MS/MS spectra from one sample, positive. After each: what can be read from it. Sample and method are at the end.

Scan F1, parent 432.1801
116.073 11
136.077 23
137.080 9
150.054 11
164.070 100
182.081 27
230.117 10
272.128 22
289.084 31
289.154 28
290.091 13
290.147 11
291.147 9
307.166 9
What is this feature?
No confident formula. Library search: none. tR 2.7 min.

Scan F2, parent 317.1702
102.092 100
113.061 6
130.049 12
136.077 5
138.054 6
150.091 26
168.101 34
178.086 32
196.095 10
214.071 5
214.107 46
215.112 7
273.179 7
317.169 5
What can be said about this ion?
By mass alone: 150.091 C9H12NO+, 138.054 C7H8NO2+, 130.049 C5H8NO3+. No confident formula. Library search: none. tR 0.4 min.

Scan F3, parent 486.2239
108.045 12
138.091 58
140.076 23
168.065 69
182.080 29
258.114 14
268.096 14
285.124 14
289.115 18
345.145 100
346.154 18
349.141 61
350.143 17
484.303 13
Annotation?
By mass alone: 138.091 C8H12NO+. No confident formula. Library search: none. tR 3.9 min.

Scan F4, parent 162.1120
83.052 9
84.047 5
85.028 11 C4H5O2+ loss of C3H11NO
98.058 7
102.038 6
102.092 100 C5H12NO+ loss of C2H4O2
103.040 45
103.075 4 C5H11O2+ loss of C2H5NO
103.099 7
104.043 5
106.067 6
112.108 5
154.054 5
162.112 65 C7H16NO3+ precursor
Best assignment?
Ion formula C7H16NO3+; adduct and structure open. A better scan would help confirm this. Confidence 0.98. tR 0.3 min.

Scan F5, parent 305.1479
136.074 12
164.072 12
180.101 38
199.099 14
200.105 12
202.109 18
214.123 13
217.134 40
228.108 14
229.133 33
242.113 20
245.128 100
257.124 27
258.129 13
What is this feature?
Neutral losses: C2H4O2 to 245.128. Candidate ion formulas, none certain: C16H21N2O4+, score 0.49. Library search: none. tR 3.2 min.

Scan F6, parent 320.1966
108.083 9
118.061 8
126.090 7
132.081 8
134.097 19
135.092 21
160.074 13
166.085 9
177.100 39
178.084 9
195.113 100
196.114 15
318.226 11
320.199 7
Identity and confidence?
By mass alone: 135.092 C8H11N2+, 134.097 C9H12N+, 132.081 C9H10N+. No confident formula. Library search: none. tR 3.3 min.

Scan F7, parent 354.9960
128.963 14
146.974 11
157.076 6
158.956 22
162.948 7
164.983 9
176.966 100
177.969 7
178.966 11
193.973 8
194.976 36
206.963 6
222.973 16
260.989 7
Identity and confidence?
Reads as inorganic or metal-containing ion. Confidence 0.65. tR 0.7 min.

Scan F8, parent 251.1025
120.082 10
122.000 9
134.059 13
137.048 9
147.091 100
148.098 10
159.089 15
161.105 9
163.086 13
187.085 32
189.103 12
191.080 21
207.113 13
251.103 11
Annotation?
Neutral losses: CO2 to 207.113. No confident formula. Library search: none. tR 0.4 min.

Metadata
Organism or sample type: Mus musculus
Mass spectrometer: impact
Study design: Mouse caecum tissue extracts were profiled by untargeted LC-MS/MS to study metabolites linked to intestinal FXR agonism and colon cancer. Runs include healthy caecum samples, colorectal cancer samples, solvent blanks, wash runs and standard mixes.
Health: healthy
Extract: methanol-water (1:1)
Method: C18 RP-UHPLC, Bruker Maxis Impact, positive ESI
Material: caecum tissue
Study: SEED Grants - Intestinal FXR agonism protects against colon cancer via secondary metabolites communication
Tags: SEED Grants, Mouse, GNPS, Metabolomics
